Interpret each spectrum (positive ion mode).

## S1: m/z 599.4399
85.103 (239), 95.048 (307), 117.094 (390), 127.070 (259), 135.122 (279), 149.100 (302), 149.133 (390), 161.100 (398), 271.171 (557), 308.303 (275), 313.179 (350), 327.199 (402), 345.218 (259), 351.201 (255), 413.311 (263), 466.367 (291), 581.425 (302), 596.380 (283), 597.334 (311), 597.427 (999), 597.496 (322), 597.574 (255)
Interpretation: Low-mass fragments fit 149.133 C11H17+. No formula scored well. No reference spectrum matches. Eluted at 493 s.

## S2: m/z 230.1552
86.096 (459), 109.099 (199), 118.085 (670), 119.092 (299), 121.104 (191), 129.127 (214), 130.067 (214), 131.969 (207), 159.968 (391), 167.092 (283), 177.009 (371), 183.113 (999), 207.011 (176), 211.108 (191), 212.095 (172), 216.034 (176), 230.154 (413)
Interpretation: Low-mass fragments fit 86.096 C5H12N+. No formula scored well. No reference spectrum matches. Eluted at 70 s.

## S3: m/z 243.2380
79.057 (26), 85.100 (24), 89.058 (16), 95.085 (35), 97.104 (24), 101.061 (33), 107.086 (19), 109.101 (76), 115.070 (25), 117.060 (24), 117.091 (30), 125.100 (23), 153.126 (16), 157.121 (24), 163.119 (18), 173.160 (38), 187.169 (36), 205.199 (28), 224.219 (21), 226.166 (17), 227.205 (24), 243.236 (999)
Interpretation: No formula scored well. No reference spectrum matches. Eluted at 433 s.

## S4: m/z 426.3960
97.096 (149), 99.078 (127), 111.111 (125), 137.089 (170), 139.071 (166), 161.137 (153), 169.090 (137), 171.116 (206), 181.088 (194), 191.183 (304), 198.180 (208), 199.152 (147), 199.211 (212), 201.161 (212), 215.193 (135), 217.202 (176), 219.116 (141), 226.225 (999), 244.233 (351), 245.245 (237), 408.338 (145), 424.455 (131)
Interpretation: Best ion formula, uncertain: C26H52NO3+. This scan alone may not settle the call. Some main peaks are unassigned, so the spectrum may be mixed. Eluted at 523 s.

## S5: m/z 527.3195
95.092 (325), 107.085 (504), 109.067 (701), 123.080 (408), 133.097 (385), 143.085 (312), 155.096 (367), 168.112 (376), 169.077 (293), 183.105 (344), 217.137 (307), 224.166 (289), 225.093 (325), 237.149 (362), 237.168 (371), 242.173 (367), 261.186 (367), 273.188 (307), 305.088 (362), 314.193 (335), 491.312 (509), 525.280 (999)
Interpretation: Low-mass fragments fit 107.085 C8H11+. No formula scored well. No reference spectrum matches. Eluted at 288 s.

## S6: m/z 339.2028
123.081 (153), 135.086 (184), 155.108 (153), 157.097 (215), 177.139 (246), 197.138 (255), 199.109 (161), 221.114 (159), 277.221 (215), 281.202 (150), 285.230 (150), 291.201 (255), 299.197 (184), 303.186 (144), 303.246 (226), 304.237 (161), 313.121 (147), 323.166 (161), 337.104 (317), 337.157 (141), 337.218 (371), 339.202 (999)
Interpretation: Precursor loses CH4S to 291.201. Low-mass fragments fit 123.081 C8H11O+. No formula scored well. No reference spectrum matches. Eluted at 306 s.

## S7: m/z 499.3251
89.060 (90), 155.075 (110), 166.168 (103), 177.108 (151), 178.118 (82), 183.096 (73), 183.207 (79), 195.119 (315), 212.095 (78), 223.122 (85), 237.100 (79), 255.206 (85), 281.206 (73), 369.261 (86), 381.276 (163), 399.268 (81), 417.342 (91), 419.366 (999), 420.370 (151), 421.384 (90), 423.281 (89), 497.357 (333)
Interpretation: Precursor loses SO3 to 419.366. Low-mass fragments fit 89.060 C4H9O2+. No formula scored well. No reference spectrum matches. Eluted at 482 s.

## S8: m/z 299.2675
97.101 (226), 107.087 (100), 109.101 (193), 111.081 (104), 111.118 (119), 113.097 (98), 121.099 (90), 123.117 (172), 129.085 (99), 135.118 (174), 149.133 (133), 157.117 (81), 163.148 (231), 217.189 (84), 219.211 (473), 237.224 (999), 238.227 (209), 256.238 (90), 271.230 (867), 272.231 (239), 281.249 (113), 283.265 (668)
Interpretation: Low-mass fragments fit 123.117 C9H15+, 111.118 C8H15+, 111.081 C7H11O+, 109.101 C8H13+, 97.101 C7H13+. No formula scored well. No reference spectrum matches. Eluted at 434 s.

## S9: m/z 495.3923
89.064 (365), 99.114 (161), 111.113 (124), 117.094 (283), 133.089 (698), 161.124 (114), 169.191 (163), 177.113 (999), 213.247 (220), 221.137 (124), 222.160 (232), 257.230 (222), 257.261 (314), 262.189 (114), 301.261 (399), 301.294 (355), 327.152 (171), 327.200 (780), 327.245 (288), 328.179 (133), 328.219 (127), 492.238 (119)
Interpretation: Best ion formula, uncertain: C26H55O8+. This scan alone may not settle the call. Some main peaks are unassigned, so the spectrum may be mixed. Eluted at 401 s.

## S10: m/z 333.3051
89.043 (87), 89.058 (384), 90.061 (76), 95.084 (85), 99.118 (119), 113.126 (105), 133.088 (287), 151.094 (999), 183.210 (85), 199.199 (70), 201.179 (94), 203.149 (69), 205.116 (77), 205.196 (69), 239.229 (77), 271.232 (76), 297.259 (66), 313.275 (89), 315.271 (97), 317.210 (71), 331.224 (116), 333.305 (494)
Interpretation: Low-mass fragments fit 99.118 C7H15+, 89.058 C4H9O2+. No formula scored well. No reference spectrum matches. Eluted at 424 s.

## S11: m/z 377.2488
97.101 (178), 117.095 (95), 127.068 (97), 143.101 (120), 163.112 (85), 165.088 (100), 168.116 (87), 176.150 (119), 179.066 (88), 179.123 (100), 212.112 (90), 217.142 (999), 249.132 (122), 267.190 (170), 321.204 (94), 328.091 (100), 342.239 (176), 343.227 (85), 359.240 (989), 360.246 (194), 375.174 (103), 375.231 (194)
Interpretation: Precursor loses H2O to 359.240. Low-mass fragments fit 97.101 C7H13+. No formula scored well. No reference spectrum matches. Eluted at 237 s.

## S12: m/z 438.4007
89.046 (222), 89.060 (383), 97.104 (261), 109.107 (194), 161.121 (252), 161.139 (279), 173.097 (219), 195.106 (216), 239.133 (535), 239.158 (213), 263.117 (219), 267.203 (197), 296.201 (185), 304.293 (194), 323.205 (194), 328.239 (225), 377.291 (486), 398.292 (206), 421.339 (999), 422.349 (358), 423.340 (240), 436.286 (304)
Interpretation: Low-mass fragments fit 161.139 C6H17N4O+, 89.060 C4H9O2+. No formula scored well. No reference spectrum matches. Eluted at 424 s.

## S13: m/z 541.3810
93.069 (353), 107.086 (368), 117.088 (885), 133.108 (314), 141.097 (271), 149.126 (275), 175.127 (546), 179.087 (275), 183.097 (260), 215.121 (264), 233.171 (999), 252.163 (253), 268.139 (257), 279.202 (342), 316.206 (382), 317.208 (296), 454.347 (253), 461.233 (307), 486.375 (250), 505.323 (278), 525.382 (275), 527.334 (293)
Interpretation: Low-mass fragments fit 107.086 C8H11+, 93.069 C7H9+. No formula scored well. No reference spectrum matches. Eluted at 287 s.

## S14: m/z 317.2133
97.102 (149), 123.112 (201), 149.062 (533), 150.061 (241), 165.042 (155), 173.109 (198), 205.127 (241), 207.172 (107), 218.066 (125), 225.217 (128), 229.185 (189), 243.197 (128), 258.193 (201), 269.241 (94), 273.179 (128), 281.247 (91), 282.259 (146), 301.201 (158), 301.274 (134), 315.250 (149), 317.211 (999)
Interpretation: Best ion formula, uncertain: C20H29O3+. This scan alone may not settle the call. Some main peaks are unassigned, so the spectrum may be mixed. Eluted at 375 s.

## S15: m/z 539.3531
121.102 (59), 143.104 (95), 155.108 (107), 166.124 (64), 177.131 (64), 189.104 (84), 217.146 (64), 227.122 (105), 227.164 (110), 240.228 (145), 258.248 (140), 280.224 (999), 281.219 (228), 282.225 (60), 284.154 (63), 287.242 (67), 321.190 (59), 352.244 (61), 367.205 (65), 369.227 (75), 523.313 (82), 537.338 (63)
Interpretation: Low-mass fragments fit 155.108 C9H15O2+, 121.102 C9H13+. No formula scored well. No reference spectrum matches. Eluted at 332 s.

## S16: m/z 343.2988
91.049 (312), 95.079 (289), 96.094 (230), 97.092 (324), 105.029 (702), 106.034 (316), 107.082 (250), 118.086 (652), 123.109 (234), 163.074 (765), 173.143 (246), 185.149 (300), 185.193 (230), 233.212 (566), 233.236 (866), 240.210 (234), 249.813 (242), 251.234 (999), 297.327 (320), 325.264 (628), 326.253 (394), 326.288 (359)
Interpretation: Low-mass fragments fit 118.086 C5H12NO2+. No formula scored well. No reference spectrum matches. Eluted at 424 s.

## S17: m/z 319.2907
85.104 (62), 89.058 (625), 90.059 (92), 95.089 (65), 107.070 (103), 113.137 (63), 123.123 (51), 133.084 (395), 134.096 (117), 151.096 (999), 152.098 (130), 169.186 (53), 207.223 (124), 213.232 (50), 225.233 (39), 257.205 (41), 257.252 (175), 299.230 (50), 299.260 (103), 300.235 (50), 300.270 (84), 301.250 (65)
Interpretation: Low-mass fragments fit 107.070 C4H11O3+. No formula scored well. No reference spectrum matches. Eluted at 402 s.

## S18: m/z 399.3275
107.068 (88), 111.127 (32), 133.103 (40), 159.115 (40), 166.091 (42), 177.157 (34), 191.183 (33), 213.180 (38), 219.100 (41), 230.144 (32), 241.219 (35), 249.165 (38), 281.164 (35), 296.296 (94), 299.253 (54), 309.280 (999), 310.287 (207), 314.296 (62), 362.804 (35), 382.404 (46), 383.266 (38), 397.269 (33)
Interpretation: Formula candidates: C27H43O2+, score 0.16. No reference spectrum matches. Eluted at 402 s.

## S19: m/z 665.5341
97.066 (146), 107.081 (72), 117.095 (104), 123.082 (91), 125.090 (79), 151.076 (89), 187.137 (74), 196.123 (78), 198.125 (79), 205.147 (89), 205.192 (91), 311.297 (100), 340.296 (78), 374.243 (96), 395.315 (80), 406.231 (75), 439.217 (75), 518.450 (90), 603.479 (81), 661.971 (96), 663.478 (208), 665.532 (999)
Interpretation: Low-mass fragments fit 107.081 C3H11N2O2+, 97.066 C6H9O+. No formula scored well. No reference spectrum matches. Eluted at 525 s.

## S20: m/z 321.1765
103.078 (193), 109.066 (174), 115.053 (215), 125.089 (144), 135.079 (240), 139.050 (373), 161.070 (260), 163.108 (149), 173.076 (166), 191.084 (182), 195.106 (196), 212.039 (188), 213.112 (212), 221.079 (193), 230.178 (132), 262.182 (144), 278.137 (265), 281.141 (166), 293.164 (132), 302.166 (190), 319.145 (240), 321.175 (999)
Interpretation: Low-mass fragments fit 109.066 C7H9O+. No formula scored well. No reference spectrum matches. Eluted at 192 s.

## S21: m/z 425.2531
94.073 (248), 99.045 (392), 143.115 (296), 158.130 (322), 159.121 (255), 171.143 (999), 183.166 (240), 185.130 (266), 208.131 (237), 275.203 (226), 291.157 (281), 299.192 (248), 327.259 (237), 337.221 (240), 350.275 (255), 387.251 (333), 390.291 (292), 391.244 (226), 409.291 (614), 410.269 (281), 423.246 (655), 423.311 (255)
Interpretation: Low-mass fragments fit 99.045 C5H7O2+. No formula scored well. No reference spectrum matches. Eluted at 296 s.

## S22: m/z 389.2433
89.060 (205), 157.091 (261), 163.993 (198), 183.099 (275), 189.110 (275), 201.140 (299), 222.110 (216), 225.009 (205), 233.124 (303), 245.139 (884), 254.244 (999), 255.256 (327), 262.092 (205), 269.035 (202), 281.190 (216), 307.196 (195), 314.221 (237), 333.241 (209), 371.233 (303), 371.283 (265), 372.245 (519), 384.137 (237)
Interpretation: Precursor loses H2O to 371.233. Low-mass fragments fit 89.060 C4H9O2+. No formula scored well. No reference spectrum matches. Eluted at 330 s.

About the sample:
Species: Homo sapiens
Mass spectrometer: maXis
Preparation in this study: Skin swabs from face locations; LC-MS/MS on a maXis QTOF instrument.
This injection: material: facial skin swab; treatment: Colgate facial cleanser; time: day 1, 8 hours after first use
Title: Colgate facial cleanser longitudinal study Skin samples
